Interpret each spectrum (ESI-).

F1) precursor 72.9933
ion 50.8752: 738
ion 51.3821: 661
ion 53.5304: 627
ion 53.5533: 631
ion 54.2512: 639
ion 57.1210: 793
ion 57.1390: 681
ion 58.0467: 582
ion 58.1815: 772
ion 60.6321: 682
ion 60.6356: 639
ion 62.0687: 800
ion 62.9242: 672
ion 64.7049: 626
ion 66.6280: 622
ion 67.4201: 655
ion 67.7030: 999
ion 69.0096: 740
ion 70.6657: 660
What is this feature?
The ion is C2HO3-. Some main peaks are unassigned, so the spectrum may be mixed. RT = 43.4 min Collision energy 37.

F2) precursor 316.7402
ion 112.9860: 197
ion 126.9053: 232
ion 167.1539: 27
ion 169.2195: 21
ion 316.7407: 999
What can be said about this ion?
Likely inorganic or metal-containing ion. RT = 43.4 min Collision energy 37.

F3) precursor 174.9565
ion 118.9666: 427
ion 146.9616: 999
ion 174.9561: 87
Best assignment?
Probably not a sample metabolite as such: calcium adduct ion, CaC3H3O6-. RT = 43.5 min Collision energy 37.

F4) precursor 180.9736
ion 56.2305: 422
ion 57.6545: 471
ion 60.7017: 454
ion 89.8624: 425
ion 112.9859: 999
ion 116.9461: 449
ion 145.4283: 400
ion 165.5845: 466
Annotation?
Best ion formula, uncertain: C3HF3NaO4-. This ion alone may not settle the call. Some main peaks are unassigned, so the spectrum may be mixed. RT = 43.5 min Collision energy 37.

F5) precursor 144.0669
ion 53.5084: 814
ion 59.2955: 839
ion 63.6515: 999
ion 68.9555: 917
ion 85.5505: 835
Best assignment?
Best ion formula, uncertain: C6H10NO3-. This scan alone may not settle the call. Some main peaks are unassigned, so the spectrum may be mixed. RT = 43.5 min Collision energy 37.

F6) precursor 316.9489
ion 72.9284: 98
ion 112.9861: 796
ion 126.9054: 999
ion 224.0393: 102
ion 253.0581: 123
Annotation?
Likely inorganic or metal-containing ion. The spectrum may be mixed. RT = 43.6 min Collision energy 37.

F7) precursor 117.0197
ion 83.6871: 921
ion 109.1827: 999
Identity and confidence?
The ion is C4H5O4-. This scan alone may not settle the call. Some main peaks are unassigned, so the spectrum may be mixed. RT = 43.6 min Collision energy 37.

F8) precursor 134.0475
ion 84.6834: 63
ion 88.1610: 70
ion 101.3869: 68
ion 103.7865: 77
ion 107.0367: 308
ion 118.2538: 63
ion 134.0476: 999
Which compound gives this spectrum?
The ion is C5H4N5-. This scan alone may not settle the call. RT = 43.7 min Collision energy 37.

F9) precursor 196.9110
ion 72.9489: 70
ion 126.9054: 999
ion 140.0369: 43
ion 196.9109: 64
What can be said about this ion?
Likely inorganic or metal-containing ion. RT = 43.7 min Collision energy 37.

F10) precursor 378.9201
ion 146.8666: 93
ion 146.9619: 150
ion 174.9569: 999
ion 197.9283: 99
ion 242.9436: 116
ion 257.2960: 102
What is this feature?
Likely inorganic or metal-containing ion. RT = 43.7 min Collision energy 37.

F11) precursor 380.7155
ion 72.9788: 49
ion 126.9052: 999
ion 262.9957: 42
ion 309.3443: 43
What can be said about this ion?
Likely inorganic or metal-containing ion. RT = 43.8 min Collision energy 37.

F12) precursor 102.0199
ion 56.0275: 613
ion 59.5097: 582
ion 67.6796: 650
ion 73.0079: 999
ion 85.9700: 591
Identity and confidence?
Best ion formula, uncertain: C3H4NO3-. Some main peaks are unassigned, so the spectrum may be mixed. The spectrum may be mixed. RT = 43.8 min Collision energy 37.

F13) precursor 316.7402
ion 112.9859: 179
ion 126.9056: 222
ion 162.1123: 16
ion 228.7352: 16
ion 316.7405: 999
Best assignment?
Likely inorganic or metal-containing ion. RT = 43.8 min Collision energy 37.

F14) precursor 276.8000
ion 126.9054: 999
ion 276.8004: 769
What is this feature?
Likely inorganic or metal-containing ion. RT = 43.9 min Collision energy 37.

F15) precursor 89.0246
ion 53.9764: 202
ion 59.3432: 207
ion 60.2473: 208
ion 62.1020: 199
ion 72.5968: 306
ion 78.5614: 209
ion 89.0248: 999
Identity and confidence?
The ion is C3H5O3-. This scan alone may not settle the call. Some main peaks are unassigned, so the spectrum may be mixed. RT = 43.9 min Collision energy 37.

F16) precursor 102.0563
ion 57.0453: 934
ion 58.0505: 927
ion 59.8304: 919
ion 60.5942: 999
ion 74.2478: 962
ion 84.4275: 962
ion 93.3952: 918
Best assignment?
The ion is C4H8NO2-. Possibly formed in the source. Some main peaks are unassigned, so the spectrum may be mixed. RT = 43.9 min Collision energy 37.

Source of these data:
Organism or sample type: Mus musculus
Acquired on: Thermo Q Exactive Plus Orbitrap
Sample: time: 60 min after glutamine; treatment: 5 mM glutamine resupply after glutamine-free medium; genotype: wild type; material: primary hepatocytes; chromatography: Other; HILICpak VT50 2D column (150 mm x 2.0 mm, 5 µm particle size, Shodex, Japan)
Project: GLS2KO vs WT mouse hepatocytes
